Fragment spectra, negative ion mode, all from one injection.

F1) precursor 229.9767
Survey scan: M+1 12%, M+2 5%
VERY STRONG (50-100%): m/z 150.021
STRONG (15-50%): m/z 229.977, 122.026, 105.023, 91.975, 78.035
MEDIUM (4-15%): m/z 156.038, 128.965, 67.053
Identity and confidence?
Tentative composition C7H4NO6S-. (p = 0.79). Eluted at 4.5 min. Energy setting: 53.
Peaks: 229.977 C7H4NO6S- (precursor); 150.021 C7H4NO3- (SO3 lost); 128.965 C4HO3S-; 122.026 C6H4NO2-; 78.035 C5H4N-
Chance of each structure for C7H5NO6S [M-H]-: O=S(=O)(O)Oc1ccc2oc(O)nc2c1 (in silico) (0.07); O=c1[nH]c2ccc(OS(=O)(=O)O)cc2o1 (in silico) (0.05); something else (0.88)

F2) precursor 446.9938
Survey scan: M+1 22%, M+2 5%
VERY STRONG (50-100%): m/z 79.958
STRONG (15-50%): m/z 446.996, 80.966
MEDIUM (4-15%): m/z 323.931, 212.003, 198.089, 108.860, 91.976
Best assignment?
Reads as inorganic or metal-containing ion. (p = 0.80). Eluted at 4.5 min. Energy setting: 53.

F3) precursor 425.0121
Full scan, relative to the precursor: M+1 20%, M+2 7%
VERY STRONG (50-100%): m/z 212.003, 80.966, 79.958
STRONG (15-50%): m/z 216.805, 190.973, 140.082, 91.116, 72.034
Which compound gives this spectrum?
Reads as inorganic or metal-containing ion. A better scan would help confirm this. (p = 0.78). Eluted at 4.5 min. Energy setting: 53.

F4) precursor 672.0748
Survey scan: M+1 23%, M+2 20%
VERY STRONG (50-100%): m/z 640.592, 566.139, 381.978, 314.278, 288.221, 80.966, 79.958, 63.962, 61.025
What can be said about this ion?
Reads as inorganic or metal-containing ion. A better scan would help confirm this. (p = 0.78). Eluted at 4.6 min. Energy setting: 53.

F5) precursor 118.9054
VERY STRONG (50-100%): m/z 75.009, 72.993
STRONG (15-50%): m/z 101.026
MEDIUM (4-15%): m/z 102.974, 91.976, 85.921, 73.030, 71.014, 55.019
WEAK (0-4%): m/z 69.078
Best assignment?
Formula: undetermined. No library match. The spectrum may be mixed. Eluted at 4.6 min. Energy setting: 53.

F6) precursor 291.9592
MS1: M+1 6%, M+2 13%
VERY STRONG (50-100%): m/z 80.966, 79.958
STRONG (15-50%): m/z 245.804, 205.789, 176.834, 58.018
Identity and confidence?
Reads as inorganic or metal-containing ion. (p = 0.65). Eluted at 4.6 min. Energy setting: 53.

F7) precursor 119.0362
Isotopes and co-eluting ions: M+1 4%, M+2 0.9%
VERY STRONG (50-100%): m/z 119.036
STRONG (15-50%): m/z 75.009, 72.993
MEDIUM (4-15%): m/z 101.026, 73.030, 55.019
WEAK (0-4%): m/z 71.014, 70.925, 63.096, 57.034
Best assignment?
Mass differences fit H2O to 101.026. Formula: undetermined. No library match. Eluted at 4.6 min. Energy setting: 53.

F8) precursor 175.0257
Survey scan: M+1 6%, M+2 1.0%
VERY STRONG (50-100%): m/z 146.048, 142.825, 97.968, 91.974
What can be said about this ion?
Reads as inorganic or metal-containing ion. (p = 0.65). Eluted at 4.6 min. Energy setting: 53.

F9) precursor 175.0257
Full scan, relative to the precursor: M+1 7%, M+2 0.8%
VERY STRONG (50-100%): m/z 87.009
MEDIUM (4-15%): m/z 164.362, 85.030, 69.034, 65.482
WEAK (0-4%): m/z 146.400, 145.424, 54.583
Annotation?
Composition C6H7O6-; not identified further. (p = 0.90). Eluted at 4.7 min. Energy setting: 53.
Peaks: 87.009 C3H3O3- (C3H4O3 lost); 85.030 C4H5O2- (C2H2O4 lost); 69.034 C4H5O-

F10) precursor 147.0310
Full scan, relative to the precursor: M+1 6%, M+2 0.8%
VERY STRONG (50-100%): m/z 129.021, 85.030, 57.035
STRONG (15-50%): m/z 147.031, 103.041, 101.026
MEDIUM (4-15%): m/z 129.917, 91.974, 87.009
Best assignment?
Composition C5H7O5-; not identified further. (p = 0.92). Eluted at 4.7 min. Energy setting: 53.
Peaks: 147.031 C5H7O5- (precursor); 103.041 C4H7O3- (CO2 lost); 101.026 C4H5O3- (CH2O2 lost); 87.009 C3H3O3- (C2H4O2 lost); 85.030 C4H5O2- (CH2O3 lost); 57.035 C3H5O- (C2H2O4 lost)

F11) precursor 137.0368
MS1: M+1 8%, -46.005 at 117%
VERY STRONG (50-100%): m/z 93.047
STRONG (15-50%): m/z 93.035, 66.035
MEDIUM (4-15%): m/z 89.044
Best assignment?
Tentative composition C6H5N2O2-. (p = 0.81). Eluted at 4.7 min. Energy setting: 53.
Peaks: 93.047 C5H5N2- (CO2 lost); 66.035 C4H4N- (C2HNO2 lost)

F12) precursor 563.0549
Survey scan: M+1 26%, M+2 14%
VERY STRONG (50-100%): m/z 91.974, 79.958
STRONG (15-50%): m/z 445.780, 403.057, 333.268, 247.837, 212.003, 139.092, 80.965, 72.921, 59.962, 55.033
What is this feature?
Reads as inorganic or metal-containing ion. (p = 0.65). Eluted at 4.7 min. Energy setting: 53.

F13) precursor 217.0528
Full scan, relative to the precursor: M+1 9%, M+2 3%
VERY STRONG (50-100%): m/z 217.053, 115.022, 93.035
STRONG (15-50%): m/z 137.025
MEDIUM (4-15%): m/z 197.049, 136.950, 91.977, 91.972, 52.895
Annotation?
Mass differences fit HF to 197.049. Formula: undetermined. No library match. Eluted at 4.8 min. Energy setting: 53.

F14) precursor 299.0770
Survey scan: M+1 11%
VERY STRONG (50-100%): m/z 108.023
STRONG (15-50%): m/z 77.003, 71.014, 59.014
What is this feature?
Tentative composition C13H15O8-. (p = 0.88). Eluted at 4.8 min. Energy setting: 53.
Peaks: 108.023 C6H4O2-•; 71.014 C3H3O2-; 59.014 C2H3O2-
Chance of each structure for C13H16O8 [M-H]-: COc1ccccc1OC1OC(C(=O)O)C(O)C(O)C1O (0.07); O=CC1(Oc2ccc(O)cc2)OC(CO)C(O)C(O)C1O (0.04); something else (0.89)

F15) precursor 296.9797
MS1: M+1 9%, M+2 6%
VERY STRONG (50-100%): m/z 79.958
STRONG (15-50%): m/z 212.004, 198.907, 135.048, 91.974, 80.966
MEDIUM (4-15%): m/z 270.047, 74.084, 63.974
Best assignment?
Reads as inorganic or metal-containing ion. (p = 0.80). Eluted at 4.8 min. Energy setting: 53.

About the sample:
Species: Rattus norvegicus
Acquired on: Thermo Q Exactive Orbitrap
Material: serum
Dose: 15 mg/kg/day
Time: 3 weeks treatment
Health: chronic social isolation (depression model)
Treatment: fluoxetine
Run details: group: Chronic social isolation
Title: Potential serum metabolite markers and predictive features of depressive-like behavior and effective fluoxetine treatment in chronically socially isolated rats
